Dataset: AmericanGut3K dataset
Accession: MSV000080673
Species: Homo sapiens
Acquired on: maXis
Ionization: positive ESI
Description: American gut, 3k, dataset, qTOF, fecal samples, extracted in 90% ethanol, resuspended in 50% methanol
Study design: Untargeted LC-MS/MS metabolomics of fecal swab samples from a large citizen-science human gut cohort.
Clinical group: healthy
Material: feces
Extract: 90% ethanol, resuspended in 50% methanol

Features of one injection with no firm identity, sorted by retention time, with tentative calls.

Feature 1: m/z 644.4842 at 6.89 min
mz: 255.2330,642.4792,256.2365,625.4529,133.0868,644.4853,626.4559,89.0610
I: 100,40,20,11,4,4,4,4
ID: Ion formula probably C34H71KNO7+. Another ion of the same compound would help confirm this.
Peak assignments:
- 255.2330: C16H31O2+

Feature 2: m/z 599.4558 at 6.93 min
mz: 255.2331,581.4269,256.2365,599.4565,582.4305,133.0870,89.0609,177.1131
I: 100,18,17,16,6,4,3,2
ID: Ion formula probably C31H65O10+. What was isolated is the M+2 isotope of that ion.

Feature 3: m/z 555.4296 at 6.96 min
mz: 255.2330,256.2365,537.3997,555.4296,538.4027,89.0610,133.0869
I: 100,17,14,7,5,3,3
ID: Formula candidates: C33H55N4O3+ (score 0.09, explains 66%). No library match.

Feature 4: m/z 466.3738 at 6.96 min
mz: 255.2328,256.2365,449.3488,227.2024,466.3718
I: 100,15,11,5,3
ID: [M+NH4]+ of C24H48O7; a weak lead is CCCCCCCCCCCCCC(=O)OCCOCCOCCOCCOCCO or something close to it.
Peak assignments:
- 255.2328: C16H31O2+
- 449.3488: C24H49O7+ loss of NH3
- 466.3718: precursor
Structure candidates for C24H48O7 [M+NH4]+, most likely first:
- 0.67 CCCCCCCCCCCCCC(=O)OCCOCCOCCOCCOCCO
- 0.33 something else

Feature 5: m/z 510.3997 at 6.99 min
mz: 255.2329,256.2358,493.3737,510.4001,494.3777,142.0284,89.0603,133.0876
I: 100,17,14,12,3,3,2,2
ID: [M+NH4]+ of C26H52O8; a weak lead is CCCCCCCCCCCCCC(=O)OCCOCCOCCOCCOCCOCCO or something close to it. Class: Fatty Acyls.
Peak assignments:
- 255.2329: C16H31O2+
- 493.3737: C26H53O8+ loss of NH3
- 510.4001: precursor
Structure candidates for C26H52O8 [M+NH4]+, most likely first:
- 0.60 CCCCCCCCCCCCCC(=O)OCCOCCOCCOCCOCCOCCO
- 0.40 something else

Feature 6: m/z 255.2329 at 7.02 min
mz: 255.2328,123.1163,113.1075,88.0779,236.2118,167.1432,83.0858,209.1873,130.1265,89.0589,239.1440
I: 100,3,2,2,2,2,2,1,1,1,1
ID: Ion formula probably C16H31O2+. This scan alone may not settle the call.
Peak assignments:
- 83.0858: C6H11+
- 123.1163: C9H15+
- 167.1432: C11H19O+ loss of C5H12O
- 255.2328: precursor
Structure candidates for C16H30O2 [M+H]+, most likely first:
- 0.14 5Z-Tetradecenyl acetate, CCCCCCCCC=CCCCCOC(C)=O
- 0.04 [3-methyl-4-(2,2,6-trimethylcyclohexyl)butan-2-yl] acetate, CC(=O)OC(C)C(C)CC1C(C)CCCC1(C)C
- 0.03 4-(2,5-dimethyl-2-propan-2-ylcyclopentyl)butan-2-yl acetate, CC(=O)OC(C)CCC1C(C)CCC1(C)C(C)C
- 0.79 something else

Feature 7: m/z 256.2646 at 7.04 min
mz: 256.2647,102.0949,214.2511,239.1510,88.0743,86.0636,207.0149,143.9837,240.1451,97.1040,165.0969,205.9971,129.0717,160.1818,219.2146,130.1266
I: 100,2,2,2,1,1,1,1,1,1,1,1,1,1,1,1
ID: Ion formula C16H34NO+; adduct and structure open. This scan alone may not settle the call.

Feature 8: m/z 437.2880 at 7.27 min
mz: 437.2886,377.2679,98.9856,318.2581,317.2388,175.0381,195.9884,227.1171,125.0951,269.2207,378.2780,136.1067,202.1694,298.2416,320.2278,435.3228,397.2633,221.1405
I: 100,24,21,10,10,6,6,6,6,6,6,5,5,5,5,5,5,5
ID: Ion formula probably C25H41O6+. This scan alone may not settle the call.

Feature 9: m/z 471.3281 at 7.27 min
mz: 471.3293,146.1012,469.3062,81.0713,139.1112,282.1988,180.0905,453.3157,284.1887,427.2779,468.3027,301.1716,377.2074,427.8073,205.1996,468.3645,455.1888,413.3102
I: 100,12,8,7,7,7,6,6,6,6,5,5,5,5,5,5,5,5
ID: Ion formula probably C24H48NaO7+. Another ion of the same compound would help confirm this.

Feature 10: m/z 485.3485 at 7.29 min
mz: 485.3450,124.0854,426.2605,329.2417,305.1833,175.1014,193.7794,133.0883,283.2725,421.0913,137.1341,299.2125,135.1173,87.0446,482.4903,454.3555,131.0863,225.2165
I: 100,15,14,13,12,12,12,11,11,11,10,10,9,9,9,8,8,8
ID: Ion formula probably C27H49O7+. This scan alone may not settle the call.

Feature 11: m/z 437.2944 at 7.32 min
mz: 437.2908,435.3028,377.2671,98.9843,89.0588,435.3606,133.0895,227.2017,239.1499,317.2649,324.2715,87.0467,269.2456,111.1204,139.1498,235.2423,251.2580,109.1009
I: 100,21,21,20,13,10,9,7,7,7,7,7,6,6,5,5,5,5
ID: Fragments with one fitting formula: 109.1009 C8H13+, 89.0588 C4H9O2+. Often a marker: 89.0588 (polyethylene glycol unit); isomers are possible. No confident formula. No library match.

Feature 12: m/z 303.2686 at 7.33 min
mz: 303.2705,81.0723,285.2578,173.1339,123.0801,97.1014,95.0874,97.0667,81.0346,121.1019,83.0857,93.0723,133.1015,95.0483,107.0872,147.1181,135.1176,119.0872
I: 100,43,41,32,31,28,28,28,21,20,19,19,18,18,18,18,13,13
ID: Precursor loses H2O to 285.2578. Fragments with one fitting formula: 121.1019 C9H13+, 97.1014 C7H13+, 83.0857 C6H11+. No confident formula. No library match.

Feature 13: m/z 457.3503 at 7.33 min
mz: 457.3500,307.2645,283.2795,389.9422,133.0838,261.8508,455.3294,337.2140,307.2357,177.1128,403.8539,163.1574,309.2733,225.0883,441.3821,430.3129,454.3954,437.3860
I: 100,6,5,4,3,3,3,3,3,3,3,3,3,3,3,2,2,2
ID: Ion formula probably C26H49O6+. This scan alone may not settle the call.

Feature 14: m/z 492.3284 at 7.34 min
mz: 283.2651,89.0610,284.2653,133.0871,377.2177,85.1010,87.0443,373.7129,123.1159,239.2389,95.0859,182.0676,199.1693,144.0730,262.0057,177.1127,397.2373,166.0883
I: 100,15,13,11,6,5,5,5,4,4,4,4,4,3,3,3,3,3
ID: Ion formula probably C28H46NO6+. This scan alone may not settle the call.

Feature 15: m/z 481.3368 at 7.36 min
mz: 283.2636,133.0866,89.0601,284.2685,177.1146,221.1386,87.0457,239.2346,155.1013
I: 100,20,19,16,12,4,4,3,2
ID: Fragments with one fitting formula: 89.0601 C4H9O2+. Often a marker: 89.0601 (polyethylene glycol unit); isomers are possible. No confident formula. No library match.

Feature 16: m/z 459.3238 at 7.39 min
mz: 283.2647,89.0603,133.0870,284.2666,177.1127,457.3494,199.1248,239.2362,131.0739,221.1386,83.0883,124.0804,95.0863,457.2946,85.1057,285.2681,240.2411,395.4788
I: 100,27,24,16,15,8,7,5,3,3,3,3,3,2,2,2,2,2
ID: Ion formula probably C27H43N2O4+. This scan alone may not settle the call.

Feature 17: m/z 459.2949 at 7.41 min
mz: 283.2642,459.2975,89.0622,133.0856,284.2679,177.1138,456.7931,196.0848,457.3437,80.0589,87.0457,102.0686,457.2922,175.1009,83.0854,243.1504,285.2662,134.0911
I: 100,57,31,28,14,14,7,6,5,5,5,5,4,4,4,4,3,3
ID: Ion formula probably C24H43O8+. This scan alone may not settle the call.
Peak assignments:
- 283.2642: C18H35O2+
- 459.2975: precursor

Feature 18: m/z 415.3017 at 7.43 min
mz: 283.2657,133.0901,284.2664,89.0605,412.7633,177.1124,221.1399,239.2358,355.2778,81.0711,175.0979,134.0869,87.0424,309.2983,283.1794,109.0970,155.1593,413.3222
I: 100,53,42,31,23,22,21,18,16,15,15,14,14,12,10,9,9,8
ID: Fragments with one fitting formula: 89.0605 C4H9O2+. Often a marker: 89.0605 (polyethylene glycol unit); isomers are possible. No confident formula. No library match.

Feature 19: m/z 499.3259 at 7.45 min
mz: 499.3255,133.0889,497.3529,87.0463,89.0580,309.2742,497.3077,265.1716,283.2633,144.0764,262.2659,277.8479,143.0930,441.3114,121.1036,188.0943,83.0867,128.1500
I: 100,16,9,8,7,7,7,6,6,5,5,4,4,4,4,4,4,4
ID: No confident formula. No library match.

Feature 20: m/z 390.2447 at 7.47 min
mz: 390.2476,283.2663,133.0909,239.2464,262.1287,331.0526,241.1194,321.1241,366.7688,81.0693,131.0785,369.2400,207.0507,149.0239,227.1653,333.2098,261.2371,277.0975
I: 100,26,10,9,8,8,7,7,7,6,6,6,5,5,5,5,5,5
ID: Ion formula probably C23H36NO2S+. This scan alone may not settle the call.

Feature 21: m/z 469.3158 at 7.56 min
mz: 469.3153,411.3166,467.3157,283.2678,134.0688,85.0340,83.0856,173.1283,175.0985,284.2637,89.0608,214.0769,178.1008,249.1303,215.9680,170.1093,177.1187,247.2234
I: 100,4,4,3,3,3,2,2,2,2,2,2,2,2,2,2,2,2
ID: Ion formula probably C26H45O7+. This scan alone may not settle the call.

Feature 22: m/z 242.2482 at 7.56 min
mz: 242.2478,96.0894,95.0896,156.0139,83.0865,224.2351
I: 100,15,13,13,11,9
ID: Ion formula C15H32NO+; adduct and structure open. This scan alone may not settle the call.

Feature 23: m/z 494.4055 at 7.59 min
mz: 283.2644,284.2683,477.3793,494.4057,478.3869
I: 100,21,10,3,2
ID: Ion formula C26H56NO7+; adduct and structure open. Some main peaks are unassigned, so the spectrum may be mixed.

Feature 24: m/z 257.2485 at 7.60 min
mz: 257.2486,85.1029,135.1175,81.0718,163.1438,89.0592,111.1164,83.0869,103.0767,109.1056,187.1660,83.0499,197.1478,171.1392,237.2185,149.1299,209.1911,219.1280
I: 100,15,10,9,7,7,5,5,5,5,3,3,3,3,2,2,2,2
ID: Ion formula C16H33O2+; adduct and structure open. This scan alone may not settle the call.

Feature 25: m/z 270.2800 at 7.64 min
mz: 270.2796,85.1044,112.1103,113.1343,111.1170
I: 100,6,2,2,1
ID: Ion formula C17H36NO+; adduct and structure open. This scan alone may not settle the call.
